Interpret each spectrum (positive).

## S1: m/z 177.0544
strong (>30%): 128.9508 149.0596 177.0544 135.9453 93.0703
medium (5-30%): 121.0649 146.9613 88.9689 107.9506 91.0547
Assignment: Ion formula probably C10H9O3+. RT 1.0 min.

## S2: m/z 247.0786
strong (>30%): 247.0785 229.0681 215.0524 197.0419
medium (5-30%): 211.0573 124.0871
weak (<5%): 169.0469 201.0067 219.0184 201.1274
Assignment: C8H16NaO7+; most likely C8H16O7 as [M+Na]+. No structure assigned. RT 1.0 min.
Assigned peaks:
  m/z 247.0785 precursor
  m/z 229.0681 C8H14NaO6+ loss of H2O
  m/z 215.0524 C7H12NaO6+ loss of CH4O
  m/z 169.0469 C6H10NaO4+ loss of C2H6O3

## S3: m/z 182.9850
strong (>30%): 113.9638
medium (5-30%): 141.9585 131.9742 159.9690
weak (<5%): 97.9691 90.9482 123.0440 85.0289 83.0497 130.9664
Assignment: Reads as inorganic or metal-containing ion. RT 1.0 min.

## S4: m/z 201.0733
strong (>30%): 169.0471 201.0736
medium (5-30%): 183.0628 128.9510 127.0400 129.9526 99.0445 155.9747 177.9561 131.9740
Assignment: Ion formula probably C7H14NaO5+. RT 1.0 min.

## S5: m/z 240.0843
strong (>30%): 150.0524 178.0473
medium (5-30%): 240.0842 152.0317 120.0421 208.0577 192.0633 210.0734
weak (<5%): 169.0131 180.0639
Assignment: C9H15NNaO5+; most likely C9H15NO5 as [M+Na]+. No structure assigned. Another ion of the same compound would help confirm this. RT 1.0 min.
Assigned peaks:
  m/z 240.0842 precursor
  m/z 210.0734 C8H13NNaO4+ loss of CH2O
  m/z 208.0577 C8H11NNaO4+ loss of CH4O
  m/z 192.0633 C8H11NNaO3+ loss of CH4O2
  m/z 178.0473 C7H9NNaO3+ loss of C2H6O2
  m/z 152.0317 C5H7NNaO3+ loss of C4H8O2
  m/z 150.0524 C6H9NNaO2+ loss of C3H6O3
  m/z 120.0421 C5H7NNaO+

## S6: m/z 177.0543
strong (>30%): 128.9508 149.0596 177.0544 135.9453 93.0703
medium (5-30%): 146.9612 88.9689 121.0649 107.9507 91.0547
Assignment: Ion formula probably C10H9O3+. Much of the strong signal is not assigned to this ion. RT 1.0 min.

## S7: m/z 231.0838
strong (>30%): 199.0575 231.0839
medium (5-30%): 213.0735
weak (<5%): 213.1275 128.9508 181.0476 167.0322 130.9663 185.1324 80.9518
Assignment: Ion formula probably C8H16NaO6+. RT 1.1 min.
Assigned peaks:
  m/z 231.0839 precursor
  m/z 213.0735 C8H14NaO5+ loss of H2O
  m/z 199.0575 C7H12NaO5+ loss of CH4O

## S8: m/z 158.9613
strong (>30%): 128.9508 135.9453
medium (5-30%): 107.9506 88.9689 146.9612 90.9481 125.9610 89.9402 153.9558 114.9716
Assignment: Reads as inorganic or metal-containing ion. RT 1.1 min.

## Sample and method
Organism or sample type: Stachytarpheta cayennensis
MS platform: Q Exactive
Preparation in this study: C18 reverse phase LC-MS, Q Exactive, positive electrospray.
Sample: method: C18 reverse phase, positive mode, Q Exactive; extract: methanol-water (4:1); latitude and longitude as deposited: 21.62 N, 158.02 W; material: plant
Data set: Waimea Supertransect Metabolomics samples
